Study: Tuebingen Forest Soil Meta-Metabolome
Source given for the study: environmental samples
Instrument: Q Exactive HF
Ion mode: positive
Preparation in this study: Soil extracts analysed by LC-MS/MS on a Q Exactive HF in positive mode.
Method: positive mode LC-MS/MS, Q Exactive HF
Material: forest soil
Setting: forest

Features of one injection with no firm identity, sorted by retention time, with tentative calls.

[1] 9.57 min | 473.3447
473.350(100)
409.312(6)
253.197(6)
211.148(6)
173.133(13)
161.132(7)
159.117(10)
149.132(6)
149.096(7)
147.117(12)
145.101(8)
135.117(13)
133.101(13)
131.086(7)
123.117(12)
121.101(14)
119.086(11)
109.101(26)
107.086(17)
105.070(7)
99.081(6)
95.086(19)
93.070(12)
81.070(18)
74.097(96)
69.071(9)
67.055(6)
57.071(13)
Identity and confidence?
Small ions: 161.132 C12H17+, 149.132 C11H17+, 119.086 C9H11+, 109.101 C8H13+, 107.086 C8H11+, 105.070 C8H9+, 99.081 C6H11O+, 95.086 C7H11+, 93.070 C7H9+, 81.070 C6H9+, 74.097 C4H12N+, 67.055 C5H7+.

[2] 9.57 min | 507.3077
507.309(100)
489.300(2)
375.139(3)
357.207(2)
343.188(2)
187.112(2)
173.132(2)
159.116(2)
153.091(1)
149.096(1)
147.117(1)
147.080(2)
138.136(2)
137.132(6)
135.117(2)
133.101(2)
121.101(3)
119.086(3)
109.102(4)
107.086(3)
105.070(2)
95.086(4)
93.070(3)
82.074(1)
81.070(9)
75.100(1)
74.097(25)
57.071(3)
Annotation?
Composition C30H44NaO5+; not identified further. Another ion of the same compound would help confirm this.
Assigned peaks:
- 57.071 C4H9+
- 81.070 C6H9+
- 93.070 C7H9+
- 95.086 C7H11+
- 105.070 C8H9+
- 107.086 C8H11+
- 109.102 C8H13+
- 119.086 C9H11+
- 137.132 C10H17+
- 147.080 C10H11O+
- 153.091 C9H13O2+
- 187.112 C13H15O+
- 343.188 C19H28NaO4+
- 357.207 C22H29O4+
- 489.300 C30H42NaO4+ (H2O lost)
- 507.309 C30H44NaO5+ precursor

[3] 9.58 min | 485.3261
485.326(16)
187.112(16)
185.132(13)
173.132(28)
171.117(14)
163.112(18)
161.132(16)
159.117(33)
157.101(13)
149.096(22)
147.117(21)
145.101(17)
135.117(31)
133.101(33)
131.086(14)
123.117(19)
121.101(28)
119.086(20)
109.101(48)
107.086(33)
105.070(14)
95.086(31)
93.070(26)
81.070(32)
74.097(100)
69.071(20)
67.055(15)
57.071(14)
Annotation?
Composition C30H45O5+; not identified further.
Assigned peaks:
- 57.071 C4H9+
- 67.055 C5H7+
- 69.071 C5H9+
- 81.070 C6H9+
- 93.070 C7H9+
- 95.086 C7H11+
- 105.070 C8H9+
- 107.086 C8H11+
- 109.101 C8H13+
- 119.086 C9H11+
- 157.101 C12H13+
- 161.132 C12H17+
- 163.112 C11H15O+
- 171.117 C13H15+
- 185.132 C14H17+
- 187.112 C13H15O+
- 485.326 C30H45O5+ precursor

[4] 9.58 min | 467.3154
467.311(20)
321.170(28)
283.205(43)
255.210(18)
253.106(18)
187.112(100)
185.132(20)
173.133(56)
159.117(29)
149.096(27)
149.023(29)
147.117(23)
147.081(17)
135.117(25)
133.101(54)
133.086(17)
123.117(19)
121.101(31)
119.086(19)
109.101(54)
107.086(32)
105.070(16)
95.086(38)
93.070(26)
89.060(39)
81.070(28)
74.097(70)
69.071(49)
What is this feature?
Composition C30H43O4+; not identified further. This scan alone may not settle the call.
Assigned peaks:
- 69.071 C5H9+
- 81.070 C6H9+
- 93.070 C7H9+
- 95.086 C7H11+
- 105.070 C8H9+
- 107.086 C8H11+
- 109.101 C8H13+
- 119.086 C9H11+
- 147.081 C10H11O+
- 149.023 C8H5O3+
- 185.132 C14H17+
- 187.112 C13H15O+
- 283.205 C20H27O+
- 467.311 C30H43O4+ precursor

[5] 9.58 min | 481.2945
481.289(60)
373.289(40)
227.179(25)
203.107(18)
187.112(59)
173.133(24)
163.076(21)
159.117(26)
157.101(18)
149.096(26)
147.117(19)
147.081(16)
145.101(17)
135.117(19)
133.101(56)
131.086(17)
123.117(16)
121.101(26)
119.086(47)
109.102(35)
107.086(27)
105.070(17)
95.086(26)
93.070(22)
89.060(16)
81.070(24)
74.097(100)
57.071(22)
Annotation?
Small ions: 157.101 C12H13+, 119.086 C9H11+, 109.102 C8H13+, 107.086 C8H11+, 105.070 C8H9+, 95.086 C7H11+, 93.070 C7H9+, 89.060 C4H9O2+, 81.070 C6H9+.

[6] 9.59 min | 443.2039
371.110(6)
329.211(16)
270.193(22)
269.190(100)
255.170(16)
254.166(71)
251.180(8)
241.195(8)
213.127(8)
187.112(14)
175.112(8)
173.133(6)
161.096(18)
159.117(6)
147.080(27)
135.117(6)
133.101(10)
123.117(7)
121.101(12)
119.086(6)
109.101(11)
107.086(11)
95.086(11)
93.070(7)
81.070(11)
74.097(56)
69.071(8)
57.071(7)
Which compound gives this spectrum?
Small ions: 161.096 C11H13O+, 147.080 C10H11O+, 119.086 C9H11+, 109.101 C8H13+, 107.086 C8H11+, 95.086 C7H11+, 93.070 C7H9+, 81.070 C6H9+.

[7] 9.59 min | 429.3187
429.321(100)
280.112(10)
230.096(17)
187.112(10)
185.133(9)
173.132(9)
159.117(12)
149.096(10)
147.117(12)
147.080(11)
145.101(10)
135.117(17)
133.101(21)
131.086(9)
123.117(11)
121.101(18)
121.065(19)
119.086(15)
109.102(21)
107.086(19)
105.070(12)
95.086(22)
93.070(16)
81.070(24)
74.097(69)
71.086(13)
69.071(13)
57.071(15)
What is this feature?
Best ion formula, uncertain: C22H46NaO6+. Another ion of the same compound would help confirm this.
Assigned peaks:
- 57.071 C4H9+
- 69.071 C5H9+
- 71.086 C5H11+
- 81.070 C6H9+
- 93.070 C7H9+
- 95.086 C7H11+
- 105.070 C8H9+
- 107.086 C8H11+
- 109.102 C8H13+
- 119.086 C9H11+
- 121.065 C8H9O+
- 147.080 C10H11O+
- 185.133 C14H17+
- 429.321 C22H46NaO6+ precursor

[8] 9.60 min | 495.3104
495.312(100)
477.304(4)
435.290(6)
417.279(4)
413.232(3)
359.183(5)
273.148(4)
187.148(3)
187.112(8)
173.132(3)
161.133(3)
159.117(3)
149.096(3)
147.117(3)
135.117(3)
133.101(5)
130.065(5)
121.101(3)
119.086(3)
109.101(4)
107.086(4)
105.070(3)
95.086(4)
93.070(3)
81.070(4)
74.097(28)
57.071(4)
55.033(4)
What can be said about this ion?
Losses from the precursor: C2H4O2 to 435.290. Small ions: 161.133 C12H17+, 130.065 C9H8N+, 119.086 C9H11+, 109.101 C8H13+, 107.086 C8H11+, 105.070 C8H9+, 95.086 C7H11+, 93.070 C7H9+, 81.070 C6H9+, 74.097 C4H12N+.

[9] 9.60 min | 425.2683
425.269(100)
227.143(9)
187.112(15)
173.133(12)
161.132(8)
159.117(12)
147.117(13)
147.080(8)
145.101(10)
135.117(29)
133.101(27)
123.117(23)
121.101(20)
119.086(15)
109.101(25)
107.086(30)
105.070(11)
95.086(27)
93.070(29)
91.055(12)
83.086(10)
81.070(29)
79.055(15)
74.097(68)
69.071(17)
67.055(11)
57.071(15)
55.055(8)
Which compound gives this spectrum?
Best ion formula, uncertain: C27H37O4+.
Assigned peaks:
- 55.055 C4H7+
- 57.071 C4H9+
- 67.055 C5H7+
- 69.071 C5H9+
- 79.055 C6H7+
- 81.070 C6H9+
- 83.086 C6H11+
- 91.055 C7H7+
- 93.070 C7H9+
- 95.086 C7H11+
- 105.070 C8H9+
- 107.086 C8H11+
- 109.101 C8H13+
- 119.086 C9H11+
- 147.080 C10H11O+
- 161.132 C12H17+
- 187.112 C13H15O+
- 227.143 C16H19O+
- 425.269 C27H37O4+ precursor

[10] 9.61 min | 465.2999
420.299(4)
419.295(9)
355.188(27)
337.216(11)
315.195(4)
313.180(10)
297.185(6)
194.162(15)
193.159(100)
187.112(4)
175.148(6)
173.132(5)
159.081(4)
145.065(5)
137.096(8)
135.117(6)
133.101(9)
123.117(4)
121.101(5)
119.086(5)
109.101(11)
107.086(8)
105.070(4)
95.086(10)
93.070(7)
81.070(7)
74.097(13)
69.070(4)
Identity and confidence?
Best ion formula, uncertain: C30H41O4+. This scan alone may not settle the call.
Assigned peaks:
- 69.070 C5H9+
- 81.070 C6H9+
- 93.070 C7H9+
- 95.086 C7H11+
- 107.086 C8H11+
- 109.101 C8H13+
- 119.086 C9H11+
- 137.096 C9H13O+
- 145.065 C10H9O+
- 175.148 C13H19+
- 187.112 C13H15O+
- 193.159 C13H21O+
- 297.185 C20H25O2+
- 313.180 C20H25O3+
- 337.216 C23H29O2+
- 419.295 C29H39O2+ (CH2O2 lost)

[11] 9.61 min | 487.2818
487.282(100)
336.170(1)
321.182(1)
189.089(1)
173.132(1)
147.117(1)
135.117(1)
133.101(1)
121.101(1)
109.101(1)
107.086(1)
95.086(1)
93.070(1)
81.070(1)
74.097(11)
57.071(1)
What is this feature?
Best ion formula, uncertain: C30H40NaO4+. Another ion of the same compound would help confirm this.

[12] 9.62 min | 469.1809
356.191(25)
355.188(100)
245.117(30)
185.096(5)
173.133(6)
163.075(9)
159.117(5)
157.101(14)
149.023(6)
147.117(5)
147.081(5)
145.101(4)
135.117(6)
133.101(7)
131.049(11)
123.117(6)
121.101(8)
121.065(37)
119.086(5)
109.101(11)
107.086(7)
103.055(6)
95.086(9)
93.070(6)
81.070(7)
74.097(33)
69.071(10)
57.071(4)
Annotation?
Small ions: 157.101 C12H13+, 121.065 C8H9O+, 119.086 C9H11+, 109.101 C8H13+, 107.086 C8H11+, 103.055 C8H7+, 95.086 C7H11+, 93.070 C7H9+, 81.070 C6H9+.

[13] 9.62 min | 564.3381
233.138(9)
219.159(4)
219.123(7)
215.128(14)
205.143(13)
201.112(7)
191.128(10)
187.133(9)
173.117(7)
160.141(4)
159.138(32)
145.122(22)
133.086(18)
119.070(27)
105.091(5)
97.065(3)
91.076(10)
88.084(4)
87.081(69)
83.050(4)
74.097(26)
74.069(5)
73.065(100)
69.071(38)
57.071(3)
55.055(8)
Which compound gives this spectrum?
Best ion formula, uncertain: C27H50NO11+.
Assigned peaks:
- 55.055 C4H7+
- 69.071 C5H9+
- 73.065 C4H9O+
- 87.081 C5H11O+
- 91.076 C4H11O2+
- 105.091 C5H13O2+
- 119.070 C5H11O3+
- 145.122 C8H17O2+
- 159.138 C9H19O2+
- 187.133 C10H19O3+
- 191.128 C9H19O4+
- 201.112 C10H17O4+
- 205.143 C10H21O4+
- 215.128 C11H19O4+
- 219.123 C10H19O5+
- 219.159 C11H23O4+
- 233.138 C11H21O5+

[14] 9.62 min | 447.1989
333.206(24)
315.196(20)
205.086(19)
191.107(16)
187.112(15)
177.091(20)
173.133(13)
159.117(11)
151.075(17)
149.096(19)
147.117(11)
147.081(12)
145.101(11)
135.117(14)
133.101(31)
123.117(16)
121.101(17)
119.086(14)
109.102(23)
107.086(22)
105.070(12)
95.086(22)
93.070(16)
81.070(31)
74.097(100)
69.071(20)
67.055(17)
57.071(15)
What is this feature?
Small ions: 119.086 C9H11+, 109.102 C8H13+, 107.086 C8H11+, 105.070 C8H9+, 95.086 C7H11+, 93.070 C7H9+, 81.070 C6H9+.

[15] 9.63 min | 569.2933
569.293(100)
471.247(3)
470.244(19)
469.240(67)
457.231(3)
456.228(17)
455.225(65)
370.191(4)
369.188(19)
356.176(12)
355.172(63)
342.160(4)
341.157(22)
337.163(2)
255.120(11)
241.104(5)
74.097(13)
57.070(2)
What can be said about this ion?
Likely formula C27H46O11 ([M+Na]+, ion C27H46NaO11+). Another ion of the same compound would help confirm this.
Assigned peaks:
- 241.104 C10H18NaO5+
- 255.120 C11H20NaO5+
- 341.157 C15H26NaO7+
- 355.172 C16H28NaO7+
- 369.188 C17H30NaO7+
- 455.225 C21H36NaO9+
- 469.240 C22H38NaO9+
- 569.293 C27H46NaO11+ precursor

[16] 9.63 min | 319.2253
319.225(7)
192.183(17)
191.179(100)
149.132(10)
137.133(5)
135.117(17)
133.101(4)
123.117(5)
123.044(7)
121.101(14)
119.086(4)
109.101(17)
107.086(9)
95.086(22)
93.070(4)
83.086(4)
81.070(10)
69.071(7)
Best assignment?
Likely formula C20H30O3 ([M+H]+, ion C20H31O3+).
Ranked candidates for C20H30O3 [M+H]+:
- CC1(C)CCCC2(C)C1CCC1(C)OC(C(C=O)=CC=O)CC12 29%
- CC1=CC(=O)OC12CC1C(C)(CCC3C(C)(C)CCCC31C)O2 6%
- Zerumin A, C=C1CCC2C(C)(C)CCCC2(C)C1CC=C(C=O)CC(=O)O 4%
- Coronarin D, C=C1CCC2C(C)(C)CCCC2(C)C1CC=C1CC(O)OC1=O 4%
- something else 57%
Assigned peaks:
- 69.071 C5H9+
- 81.070 C6H9+
- 83.086 C6H11+
- 93.070 C7H9+
- 95.086 C7H11+
- 107.086 C8H11+
- 109.101 C8H13+
- 119.086 C9H11+
- 123.044 C7H7O2+
- 137.133 C10H17+
- 149.132 C11H17+
- 191.179 C14H23+
- 319.225 C20H31O3+ precursor

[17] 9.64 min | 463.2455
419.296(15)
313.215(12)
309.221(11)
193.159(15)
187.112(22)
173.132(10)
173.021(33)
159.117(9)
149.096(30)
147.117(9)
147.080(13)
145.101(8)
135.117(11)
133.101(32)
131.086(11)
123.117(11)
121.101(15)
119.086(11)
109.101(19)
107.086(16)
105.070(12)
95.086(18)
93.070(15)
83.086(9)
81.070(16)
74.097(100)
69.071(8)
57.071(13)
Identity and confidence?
Small ions: 147.080 C10H11O+, 119.086 C9H11+, 109.101 C8H13+, 107.086 C8H11+, 105.070 C8H9+, 95.086 C7H11+, 93.070 C7H9+, 83.086 C6H11+, 81.070 C6H9+, 74.097 C4H12N+.

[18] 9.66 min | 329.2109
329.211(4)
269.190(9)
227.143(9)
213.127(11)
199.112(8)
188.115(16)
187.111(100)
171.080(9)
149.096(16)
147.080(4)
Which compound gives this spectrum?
Tentatively methyl 7-oxodehydroabietate, COC(=O)C1(C)CCCC2(C)c3ccc(C(C)C)cc3C(=O)CC12 or a related isomer (C21H28O3, [M+H]+).
Ranked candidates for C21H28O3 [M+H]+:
- methyl 7-oxodehydroabietate, COC(=O)C1(C)CCCC2(C)c3ccc(C(C)C)cc3C(=O)CC12 31%
- COC(=O)C1(C)CCCC2(C)c3cc(O)c(C(C)C)cc3C=CC12 10%
- C=C(C)c1cc(O)cc2c1CCC1C(C)(C(=O)OC)CCCC21C 8%
- something else 51%
Assigned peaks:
- 147.080 C10H11O+
- 171.080 C12H11O+
- 187.111 C13H15O+
- 199.112 C14H15O+
- 213.127 C15H17O+
- 227.143 C16H19O+
- 269.190 C19H25O+ (C2H4O2 lost)
- 329.211 C21H29O3+ precursor

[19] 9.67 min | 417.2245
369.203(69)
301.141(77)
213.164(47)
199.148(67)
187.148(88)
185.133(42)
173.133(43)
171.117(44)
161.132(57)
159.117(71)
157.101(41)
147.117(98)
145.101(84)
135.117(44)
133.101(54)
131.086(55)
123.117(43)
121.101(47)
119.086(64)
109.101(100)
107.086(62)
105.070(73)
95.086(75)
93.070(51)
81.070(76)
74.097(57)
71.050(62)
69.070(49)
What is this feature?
Best ion formula, uncertain: C22H34NaO6+.
Assigned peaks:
- 69.070 C5H9+
- 71.050 C4H7O+
- 81.070 C6H9+
- 93.070 C7H9+
- 95.086 C7H11+
- 105.070 C8H9+
- 107.086 C8H11+
- 109.101 C8H13+
- 119.086 C9H11+
- 157.101 C12H13+
- 161.132 C12H17+
- 171.117 C13H15+
- 185.133 C14H17+
- 187.148 C14H19+
- 199.148 C15H19+
- 213.164 C16H21+
- 301.141 C16H22NaO4+
- 369.203 C21H30NaO4+ (CH4O2 lost)
